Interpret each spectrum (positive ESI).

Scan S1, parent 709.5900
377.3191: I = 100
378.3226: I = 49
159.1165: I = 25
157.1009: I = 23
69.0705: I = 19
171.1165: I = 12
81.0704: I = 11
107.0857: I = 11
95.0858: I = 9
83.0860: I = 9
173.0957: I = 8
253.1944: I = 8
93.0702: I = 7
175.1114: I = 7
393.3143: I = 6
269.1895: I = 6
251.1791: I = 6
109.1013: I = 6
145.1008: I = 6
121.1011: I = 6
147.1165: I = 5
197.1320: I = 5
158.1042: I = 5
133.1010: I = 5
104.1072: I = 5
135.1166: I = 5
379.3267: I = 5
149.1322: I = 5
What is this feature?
Small ions: 171.1165 C13H15+, 159.1165 C12H15+, 157.1009 C12H13+, 147.1165 C11H15+, 145.1008 C11H13+, 109.1013 C8H13+, 107.0857 C8H11+, 95.0858 C7H11+, 93.0702 C7H9+. No formula scored well. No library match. Eluted at 64.4 min.

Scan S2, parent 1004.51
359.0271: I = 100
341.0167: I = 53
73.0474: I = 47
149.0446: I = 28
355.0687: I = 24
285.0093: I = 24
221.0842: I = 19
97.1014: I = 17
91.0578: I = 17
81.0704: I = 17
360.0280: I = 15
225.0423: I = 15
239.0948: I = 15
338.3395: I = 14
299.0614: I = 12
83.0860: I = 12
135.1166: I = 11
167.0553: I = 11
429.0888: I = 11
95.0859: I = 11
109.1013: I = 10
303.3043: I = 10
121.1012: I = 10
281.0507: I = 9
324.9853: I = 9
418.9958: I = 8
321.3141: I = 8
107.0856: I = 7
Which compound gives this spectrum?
Reads as siloxane background ion. (p = 0.95). Eluted at 64.0 min.

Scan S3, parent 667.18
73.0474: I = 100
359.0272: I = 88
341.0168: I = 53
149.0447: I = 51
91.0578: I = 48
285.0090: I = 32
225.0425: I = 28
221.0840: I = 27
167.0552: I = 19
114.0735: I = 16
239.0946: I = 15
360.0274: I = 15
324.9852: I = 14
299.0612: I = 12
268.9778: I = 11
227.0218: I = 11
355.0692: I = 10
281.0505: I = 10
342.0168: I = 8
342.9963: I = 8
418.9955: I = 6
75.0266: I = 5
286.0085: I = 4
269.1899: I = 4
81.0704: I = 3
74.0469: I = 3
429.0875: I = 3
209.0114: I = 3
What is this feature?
Reads as siloxane background ion. (p = 0.95). Eluted at 64.2 min.

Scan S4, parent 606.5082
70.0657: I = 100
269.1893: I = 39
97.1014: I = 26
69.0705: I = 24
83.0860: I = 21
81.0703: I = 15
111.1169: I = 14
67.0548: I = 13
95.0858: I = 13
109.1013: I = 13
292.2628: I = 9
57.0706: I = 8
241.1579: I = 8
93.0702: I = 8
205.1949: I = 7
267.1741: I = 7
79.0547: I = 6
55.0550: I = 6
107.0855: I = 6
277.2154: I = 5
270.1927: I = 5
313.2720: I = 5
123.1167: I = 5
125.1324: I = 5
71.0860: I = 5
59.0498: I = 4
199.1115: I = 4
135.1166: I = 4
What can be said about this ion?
Small ions: 111.1169 C8H15+, 109.1013 C8H13+, 107.0855 C8H11+, 97.1014 C7H13+, 95.0858 C7H11+, 93.0702 C7H9+. No formula scored well. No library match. Eluted at 63.3 min.

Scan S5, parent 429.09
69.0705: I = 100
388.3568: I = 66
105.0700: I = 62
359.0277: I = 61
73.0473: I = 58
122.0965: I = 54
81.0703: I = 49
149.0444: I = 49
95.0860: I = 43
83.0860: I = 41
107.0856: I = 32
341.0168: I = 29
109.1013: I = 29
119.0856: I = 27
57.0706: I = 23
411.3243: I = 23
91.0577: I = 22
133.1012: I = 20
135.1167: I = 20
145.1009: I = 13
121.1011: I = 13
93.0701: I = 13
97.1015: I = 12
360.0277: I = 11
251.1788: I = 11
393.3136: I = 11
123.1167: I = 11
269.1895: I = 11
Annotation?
Small ions: 149.0444 C5H9O5+, 145.1009 C11H13+, 135.1167 C10H15+, 133.1012 C10H13+, 123.1167 C9H15+, 122.0965 C8H12N+, 119.0856 C9H11+, 109.1013 C8H13+, 107.0856 C8H11+, 105.0700 C8H9+, 97.1015 C7H13+, 93.0701 C7H9+. No formula scored well. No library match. Eluted at 64.3 min.

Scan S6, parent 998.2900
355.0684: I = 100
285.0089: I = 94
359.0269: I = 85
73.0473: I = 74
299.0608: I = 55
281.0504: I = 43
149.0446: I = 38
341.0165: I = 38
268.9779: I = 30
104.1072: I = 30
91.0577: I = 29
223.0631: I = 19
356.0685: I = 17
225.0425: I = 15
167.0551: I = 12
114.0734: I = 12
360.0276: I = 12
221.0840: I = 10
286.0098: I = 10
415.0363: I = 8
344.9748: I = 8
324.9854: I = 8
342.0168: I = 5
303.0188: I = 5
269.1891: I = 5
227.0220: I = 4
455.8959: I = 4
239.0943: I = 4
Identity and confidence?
Small ions: 149.0446 C5H9O5+, 104.1072 C5H14NO+. Commonly read as 104.1072 (choline), though other structures fit. No formula scored well. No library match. Eluted at 63.8 min.

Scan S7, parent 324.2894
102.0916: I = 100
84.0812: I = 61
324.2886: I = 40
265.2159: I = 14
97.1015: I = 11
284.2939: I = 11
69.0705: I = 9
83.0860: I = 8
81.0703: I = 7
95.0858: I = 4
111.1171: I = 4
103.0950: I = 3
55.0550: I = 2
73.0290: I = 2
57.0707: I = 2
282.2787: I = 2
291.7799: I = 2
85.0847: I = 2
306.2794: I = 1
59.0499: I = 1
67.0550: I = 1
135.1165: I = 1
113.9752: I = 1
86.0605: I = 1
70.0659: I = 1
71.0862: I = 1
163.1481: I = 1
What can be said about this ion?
Small ions: 102.0916 C5H12NO+, 97.1015 C7H13+. No formula scored well. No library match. Eluted at 63.3 min.

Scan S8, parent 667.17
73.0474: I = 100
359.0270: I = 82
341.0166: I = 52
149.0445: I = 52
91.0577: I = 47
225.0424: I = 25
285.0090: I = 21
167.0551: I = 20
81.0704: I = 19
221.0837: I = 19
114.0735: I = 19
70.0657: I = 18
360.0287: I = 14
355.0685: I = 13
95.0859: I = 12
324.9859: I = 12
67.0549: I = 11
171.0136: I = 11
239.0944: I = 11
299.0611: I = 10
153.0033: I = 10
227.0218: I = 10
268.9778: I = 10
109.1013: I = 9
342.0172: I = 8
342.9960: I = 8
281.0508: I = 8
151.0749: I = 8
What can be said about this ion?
Reads as siloxane background ion. (p = 0.95). Eluted at 63.6 min.

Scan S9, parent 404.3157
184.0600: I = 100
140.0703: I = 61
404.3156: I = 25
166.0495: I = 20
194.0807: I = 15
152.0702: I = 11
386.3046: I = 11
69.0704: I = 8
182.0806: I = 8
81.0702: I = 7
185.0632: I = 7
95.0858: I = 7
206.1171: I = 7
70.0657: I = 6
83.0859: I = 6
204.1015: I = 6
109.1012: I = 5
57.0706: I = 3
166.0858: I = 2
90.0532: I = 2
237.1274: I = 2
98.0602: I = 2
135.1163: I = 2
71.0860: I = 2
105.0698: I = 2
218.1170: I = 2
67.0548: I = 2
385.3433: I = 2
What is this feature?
Small ions: 152.0702 C8H10NO2+, 140.0703 C7H10NO2+, 95.0858 C7H11+, 81.0702 C6H9+. No formula scored well. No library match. Eluted at 63.1 min.

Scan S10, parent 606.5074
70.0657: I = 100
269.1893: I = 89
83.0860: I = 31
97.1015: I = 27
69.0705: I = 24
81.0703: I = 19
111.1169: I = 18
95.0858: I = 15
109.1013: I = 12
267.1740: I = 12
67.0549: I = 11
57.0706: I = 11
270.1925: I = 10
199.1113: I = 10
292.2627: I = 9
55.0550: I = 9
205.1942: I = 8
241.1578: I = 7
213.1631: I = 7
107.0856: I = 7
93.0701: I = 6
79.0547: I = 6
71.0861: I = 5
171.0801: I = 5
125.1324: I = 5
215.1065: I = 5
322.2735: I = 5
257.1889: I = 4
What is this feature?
Small ions: 125.1324 C9H17+, 111.1169 C8H15+, 109.1013 C8H13+, 107.0856 C8H11+, 97.1015 C7H13+, 95.0858 C7H11+, 93.0701 C7H9+. No formula scored well. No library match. Eluted at 62.9 min.

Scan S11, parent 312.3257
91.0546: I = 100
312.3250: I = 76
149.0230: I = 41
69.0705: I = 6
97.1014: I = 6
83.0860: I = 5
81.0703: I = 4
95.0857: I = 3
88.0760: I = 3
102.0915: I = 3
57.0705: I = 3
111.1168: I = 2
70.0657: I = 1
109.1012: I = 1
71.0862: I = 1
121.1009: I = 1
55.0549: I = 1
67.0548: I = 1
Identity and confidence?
Small ions: 97.1014 C7H13+, 91.0546 C7H7+. Commonly read as 91.0546 (benzyl or tropylium), though other structures fit. No formula scored well. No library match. Eluted at 64.4 min.

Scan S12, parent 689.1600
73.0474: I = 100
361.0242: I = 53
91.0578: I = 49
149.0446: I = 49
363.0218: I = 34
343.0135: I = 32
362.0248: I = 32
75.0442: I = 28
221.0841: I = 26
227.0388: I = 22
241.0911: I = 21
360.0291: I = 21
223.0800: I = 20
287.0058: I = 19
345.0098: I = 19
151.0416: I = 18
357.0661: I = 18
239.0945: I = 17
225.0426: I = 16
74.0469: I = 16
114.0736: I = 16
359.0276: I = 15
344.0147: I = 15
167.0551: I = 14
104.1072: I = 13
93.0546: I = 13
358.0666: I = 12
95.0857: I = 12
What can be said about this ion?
Small ions: 149.0446 C5H9O5+, 104.1072 C5H14NO+, 95.0857 C7H11+, 93.0546 C3H9O3+, 75.0442 C3H7O2+. No formula scored well. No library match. Eluted at 64.2 min.

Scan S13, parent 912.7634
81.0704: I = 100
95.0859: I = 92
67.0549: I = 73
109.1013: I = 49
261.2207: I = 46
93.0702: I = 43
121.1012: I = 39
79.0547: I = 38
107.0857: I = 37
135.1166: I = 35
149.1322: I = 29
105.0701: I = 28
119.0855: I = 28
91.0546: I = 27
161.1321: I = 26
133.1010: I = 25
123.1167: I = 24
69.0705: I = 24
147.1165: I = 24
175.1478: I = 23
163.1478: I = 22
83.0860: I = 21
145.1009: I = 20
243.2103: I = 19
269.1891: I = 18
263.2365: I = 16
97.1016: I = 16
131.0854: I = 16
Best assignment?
Small ions: 163.1478 C12H19+, 161.1321 C12H17+, 149.1322 C11H17+, 147.1165 C11H15+, 145.1009 C11H13+, 135.1166 C10H15+, 133.1010 C10H13+, 131.0854 C10H11+, 123.1167 C9H15+, 119.0855 C9H11+, 109.1013 C8H13+, 107.0857 C8H11+, 105.0701 C8H9+, 95.0859 C7H11+. No formula scored well. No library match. Eluted at 64.0 min.

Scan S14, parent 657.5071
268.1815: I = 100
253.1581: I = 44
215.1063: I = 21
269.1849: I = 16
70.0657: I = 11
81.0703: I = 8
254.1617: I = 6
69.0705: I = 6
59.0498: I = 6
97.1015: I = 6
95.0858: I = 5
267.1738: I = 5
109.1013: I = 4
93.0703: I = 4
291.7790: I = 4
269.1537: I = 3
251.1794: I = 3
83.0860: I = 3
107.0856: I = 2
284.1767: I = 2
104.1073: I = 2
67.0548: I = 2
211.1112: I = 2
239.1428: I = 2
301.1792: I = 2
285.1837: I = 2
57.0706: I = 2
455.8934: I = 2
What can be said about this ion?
Small ions: 97.1015 C7H13+, 95.0858 C7H11+. No formula scored well. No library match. Eluted at 63.1 min.

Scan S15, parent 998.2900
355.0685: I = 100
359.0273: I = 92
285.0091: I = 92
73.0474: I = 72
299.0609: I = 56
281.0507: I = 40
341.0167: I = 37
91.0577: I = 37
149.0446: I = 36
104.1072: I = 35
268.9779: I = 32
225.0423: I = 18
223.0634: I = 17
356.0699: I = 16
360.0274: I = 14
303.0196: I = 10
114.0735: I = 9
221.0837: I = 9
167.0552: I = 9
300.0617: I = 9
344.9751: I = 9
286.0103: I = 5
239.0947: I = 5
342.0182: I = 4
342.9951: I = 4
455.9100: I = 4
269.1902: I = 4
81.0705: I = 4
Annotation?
Small ions: 149.0446 C5H9O5+, 104.1072 C5H14NO+. Commonly read as 104.1072 (choline), though other structures fit. No formula scored well. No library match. Eluted at 63.1 min.

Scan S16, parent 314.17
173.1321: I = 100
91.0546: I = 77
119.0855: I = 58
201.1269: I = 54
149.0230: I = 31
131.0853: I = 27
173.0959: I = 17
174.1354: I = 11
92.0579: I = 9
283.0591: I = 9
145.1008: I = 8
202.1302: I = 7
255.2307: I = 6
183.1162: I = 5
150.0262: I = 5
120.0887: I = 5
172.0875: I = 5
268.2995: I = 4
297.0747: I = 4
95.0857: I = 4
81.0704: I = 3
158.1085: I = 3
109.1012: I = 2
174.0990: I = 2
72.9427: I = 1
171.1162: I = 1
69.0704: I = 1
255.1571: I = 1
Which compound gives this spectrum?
Small ions: 173.1321 C13H17+, 145.1008 C11H13+, 131.0853 C10H11+, 119.0855 C9H11+, 91.0546 C7H7+. Commonly read as 91.0546 (benzyl or tropylium), though other structures fit. No formula scored well. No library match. Eluted at 63.1 min.

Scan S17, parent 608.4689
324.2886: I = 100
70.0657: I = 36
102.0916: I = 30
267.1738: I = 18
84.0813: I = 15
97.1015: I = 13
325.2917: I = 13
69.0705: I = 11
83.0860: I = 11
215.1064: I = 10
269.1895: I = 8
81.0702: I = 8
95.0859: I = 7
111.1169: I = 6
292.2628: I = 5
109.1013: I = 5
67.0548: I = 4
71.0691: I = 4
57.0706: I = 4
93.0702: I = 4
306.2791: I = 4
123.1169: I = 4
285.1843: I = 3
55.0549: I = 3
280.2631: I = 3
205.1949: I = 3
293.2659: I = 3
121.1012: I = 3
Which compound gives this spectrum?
Small ions: 111.1169 C8H15+, 102.0916 C5H12NO+, 97.1015 C7H13+, 95.0859 C7H11+, 81.0702 C6H9+. No formula scored well. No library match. Eluted at 63.7 min.

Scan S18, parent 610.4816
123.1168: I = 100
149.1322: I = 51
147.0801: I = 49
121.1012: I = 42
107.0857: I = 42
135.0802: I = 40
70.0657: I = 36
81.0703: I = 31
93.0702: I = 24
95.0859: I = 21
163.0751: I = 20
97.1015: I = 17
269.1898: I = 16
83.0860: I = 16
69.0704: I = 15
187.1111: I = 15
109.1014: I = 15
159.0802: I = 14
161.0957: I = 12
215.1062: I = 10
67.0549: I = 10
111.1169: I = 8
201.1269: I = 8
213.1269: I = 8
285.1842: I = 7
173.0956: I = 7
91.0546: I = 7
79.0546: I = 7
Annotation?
Small ions: 149.1322 C11H17+, 135.0802 C9H11O+, 123.1168 C9H15+, 111.1169 C8H15+, 109.1014 C8H13+, 107.0857 C8H11+, 97.1015 C7H13+, 95.0859 C7H11+, 93.0702 C7H9+, 79.0546 C6H7+. No formula scored well. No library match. Eluted at 63.0 min.

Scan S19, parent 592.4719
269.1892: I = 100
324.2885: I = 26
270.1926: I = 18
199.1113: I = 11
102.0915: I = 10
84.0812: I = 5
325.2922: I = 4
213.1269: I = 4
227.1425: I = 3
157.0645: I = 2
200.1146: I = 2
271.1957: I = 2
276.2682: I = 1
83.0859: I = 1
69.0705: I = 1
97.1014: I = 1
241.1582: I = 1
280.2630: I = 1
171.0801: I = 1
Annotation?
Small ions: 102.0915 C5H12NO+. No formula scored well. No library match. Eluted at 63.4 min.

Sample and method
Source: Aspergillus wentii
MS platform: Q Exactive
Dataset: FAC-MS A terreus
